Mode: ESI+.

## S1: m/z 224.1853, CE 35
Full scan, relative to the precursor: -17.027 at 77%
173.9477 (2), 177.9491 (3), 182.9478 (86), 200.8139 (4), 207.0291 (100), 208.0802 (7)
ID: Reads as siloxane background ion. This scan alone may not settle the call. (p = 0.93). RT = 2047 s

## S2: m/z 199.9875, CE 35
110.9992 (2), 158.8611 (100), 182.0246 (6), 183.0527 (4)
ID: Reads as inorganic or metal-containing ion. This scan alone may not settle the call. (p = 0.78). RT = 2049 s

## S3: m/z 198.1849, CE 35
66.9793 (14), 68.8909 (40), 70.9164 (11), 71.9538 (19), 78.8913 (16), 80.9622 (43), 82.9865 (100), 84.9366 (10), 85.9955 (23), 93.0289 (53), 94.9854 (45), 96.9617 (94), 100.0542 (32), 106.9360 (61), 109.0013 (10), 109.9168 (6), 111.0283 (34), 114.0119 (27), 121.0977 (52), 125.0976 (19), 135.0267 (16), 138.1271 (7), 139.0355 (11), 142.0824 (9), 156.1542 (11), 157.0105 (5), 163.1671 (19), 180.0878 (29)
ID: No confident match or formula. RT = 2061 s

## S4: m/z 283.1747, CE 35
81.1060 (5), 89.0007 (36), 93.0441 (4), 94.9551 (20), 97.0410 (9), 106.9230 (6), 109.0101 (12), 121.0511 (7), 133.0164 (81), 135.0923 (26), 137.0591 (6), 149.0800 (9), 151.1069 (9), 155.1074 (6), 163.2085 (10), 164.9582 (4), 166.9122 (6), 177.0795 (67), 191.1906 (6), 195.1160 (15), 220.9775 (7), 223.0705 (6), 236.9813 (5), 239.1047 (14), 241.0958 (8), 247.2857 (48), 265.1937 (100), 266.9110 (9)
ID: Not annotated. The spectrum may be mixed. RT = 2064 s

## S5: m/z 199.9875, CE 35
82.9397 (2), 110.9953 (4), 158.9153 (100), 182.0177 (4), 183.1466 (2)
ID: Reads as inorganic or metal-containing ion. This scan alone may not settle the call. (p = 0.78). RT = 2070 s

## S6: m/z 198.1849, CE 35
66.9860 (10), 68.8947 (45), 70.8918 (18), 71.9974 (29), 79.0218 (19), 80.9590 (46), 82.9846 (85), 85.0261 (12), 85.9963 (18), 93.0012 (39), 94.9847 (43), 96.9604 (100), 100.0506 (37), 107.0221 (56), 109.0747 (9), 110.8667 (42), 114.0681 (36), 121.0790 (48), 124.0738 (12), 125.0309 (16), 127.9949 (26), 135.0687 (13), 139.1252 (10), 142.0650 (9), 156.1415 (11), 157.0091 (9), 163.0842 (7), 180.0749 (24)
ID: Best ion formula, uncertain: C12H24NO+. Much of the strong signal is not assigned to this ion. RT = 2081 s

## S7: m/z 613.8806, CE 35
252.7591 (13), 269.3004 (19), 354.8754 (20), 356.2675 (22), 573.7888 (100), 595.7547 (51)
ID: Reads as inorganic or metal-containing ion. (p = 0.65) The spectrum may be mixed. RT = 2082 s

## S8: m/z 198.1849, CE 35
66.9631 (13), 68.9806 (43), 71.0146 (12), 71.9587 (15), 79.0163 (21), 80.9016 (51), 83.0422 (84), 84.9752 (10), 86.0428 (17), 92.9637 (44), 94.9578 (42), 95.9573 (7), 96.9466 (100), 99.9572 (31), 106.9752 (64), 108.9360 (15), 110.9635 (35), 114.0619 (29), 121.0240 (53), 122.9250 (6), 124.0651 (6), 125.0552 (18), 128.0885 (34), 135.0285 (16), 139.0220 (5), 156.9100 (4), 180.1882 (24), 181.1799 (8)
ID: Best ion formula, uncertain: C12H24NO+. Much of the strong signal is not assigned to this ion. The spectrum may be mixed. RT = 2084 s

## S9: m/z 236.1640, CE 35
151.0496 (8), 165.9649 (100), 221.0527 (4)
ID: Best ion formula, uncertain: C14H22NO2+. Much of the strong signal is not assigned to this ion. RT = 2092 s

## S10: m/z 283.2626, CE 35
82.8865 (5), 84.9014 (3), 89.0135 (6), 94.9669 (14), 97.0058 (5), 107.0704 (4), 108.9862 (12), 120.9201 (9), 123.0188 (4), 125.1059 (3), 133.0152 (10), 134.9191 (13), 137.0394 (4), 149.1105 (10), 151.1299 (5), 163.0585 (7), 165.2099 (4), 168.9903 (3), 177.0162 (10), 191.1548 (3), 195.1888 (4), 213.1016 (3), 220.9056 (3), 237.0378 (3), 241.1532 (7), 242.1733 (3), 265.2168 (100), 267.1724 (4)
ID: Composition C18H35O2+; not identified further. This scan alone may not settle the call. Much of the strong signal is not assigned to this ion. The spectrum may be mixed. RT = 2095 s

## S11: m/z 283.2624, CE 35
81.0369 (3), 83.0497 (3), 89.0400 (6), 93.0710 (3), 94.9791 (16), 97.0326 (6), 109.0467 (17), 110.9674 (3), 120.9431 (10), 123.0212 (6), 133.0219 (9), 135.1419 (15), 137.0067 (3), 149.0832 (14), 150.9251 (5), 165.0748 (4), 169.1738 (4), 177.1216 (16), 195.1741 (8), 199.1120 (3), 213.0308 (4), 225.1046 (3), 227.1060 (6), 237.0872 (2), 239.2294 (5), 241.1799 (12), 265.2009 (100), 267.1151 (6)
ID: Composition C18H35O2+; not identified further. This scan alone may not settle the call. Much of the strong signal is not assigned to this ion. The spectrum may be mixed. RT = 2097 s

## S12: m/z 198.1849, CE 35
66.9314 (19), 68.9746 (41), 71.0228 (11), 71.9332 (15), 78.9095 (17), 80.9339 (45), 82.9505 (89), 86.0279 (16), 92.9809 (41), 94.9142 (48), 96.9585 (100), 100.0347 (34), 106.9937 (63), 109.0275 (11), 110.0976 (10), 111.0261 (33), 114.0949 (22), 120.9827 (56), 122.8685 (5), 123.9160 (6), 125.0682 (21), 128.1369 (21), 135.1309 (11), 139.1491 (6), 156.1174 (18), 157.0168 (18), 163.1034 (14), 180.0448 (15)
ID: Best ion formula, uncertain: C12H24NO+. Much of the strong signal is not assigned to this ion. RT = 2108 s

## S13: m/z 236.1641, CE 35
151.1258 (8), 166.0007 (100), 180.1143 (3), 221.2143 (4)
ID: Best ion formula, uncertain: C14H22NO2+. Much of the strong signal is not assigned to this ion. The spectrum may be mixed. RT = 2130 s

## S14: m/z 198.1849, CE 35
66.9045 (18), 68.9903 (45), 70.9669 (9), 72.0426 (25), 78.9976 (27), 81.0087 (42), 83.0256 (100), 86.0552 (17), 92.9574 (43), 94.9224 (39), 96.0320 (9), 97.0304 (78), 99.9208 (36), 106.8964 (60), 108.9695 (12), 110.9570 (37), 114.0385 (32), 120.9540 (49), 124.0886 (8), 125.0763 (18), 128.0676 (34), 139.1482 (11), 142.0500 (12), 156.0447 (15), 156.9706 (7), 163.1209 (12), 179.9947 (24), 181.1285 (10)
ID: Unassigned. The spectrum may be mixed. RT = 2131 s

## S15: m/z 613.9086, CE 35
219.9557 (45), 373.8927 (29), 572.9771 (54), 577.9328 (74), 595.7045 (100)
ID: Reads as inorganic or metal-containing ion. (p = 0.65) The spectrum may be mixed. RT = 2132 s

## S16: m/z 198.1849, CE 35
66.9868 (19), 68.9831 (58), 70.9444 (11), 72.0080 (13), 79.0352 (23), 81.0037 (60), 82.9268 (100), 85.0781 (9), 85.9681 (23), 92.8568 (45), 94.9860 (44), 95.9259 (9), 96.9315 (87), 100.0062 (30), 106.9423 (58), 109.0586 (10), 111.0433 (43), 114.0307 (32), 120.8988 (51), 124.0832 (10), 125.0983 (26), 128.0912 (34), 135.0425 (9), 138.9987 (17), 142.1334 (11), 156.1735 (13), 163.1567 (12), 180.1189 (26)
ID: Neutral losses: C2H2O to 156.1735. RT = 2133 s

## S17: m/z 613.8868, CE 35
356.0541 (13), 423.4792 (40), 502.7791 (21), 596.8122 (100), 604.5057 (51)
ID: Reads as inorganic or metal-containing ion. (p = 0.65) The spectrum may be mixed. RT = 2136 s

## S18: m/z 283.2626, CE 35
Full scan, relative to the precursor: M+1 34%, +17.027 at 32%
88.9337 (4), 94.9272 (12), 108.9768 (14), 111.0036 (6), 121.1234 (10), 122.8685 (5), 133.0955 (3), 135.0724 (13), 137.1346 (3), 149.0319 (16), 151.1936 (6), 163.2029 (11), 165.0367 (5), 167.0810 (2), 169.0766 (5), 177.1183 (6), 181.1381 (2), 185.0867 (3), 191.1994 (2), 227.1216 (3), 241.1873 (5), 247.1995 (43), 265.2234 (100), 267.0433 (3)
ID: Best ion formula, uncertain: C18H35O2+. The call may need more than this one scan. Much of the strong signal is not assigned to this ion. RT = 2147 s

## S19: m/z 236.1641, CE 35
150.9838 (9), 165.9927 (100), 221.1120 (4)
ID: Best ion formula, uncertain: C14H22NO2+. This scan alone may not settle the call. Much of the strong signal is not assigned to this ion. RT = 2151 s

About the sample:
Mass spectrometer: LTQ-FT (Thermo Fisher Scientific)
Run details: blank or medium control
Dataset: LC-MS analysis of parsley
Repository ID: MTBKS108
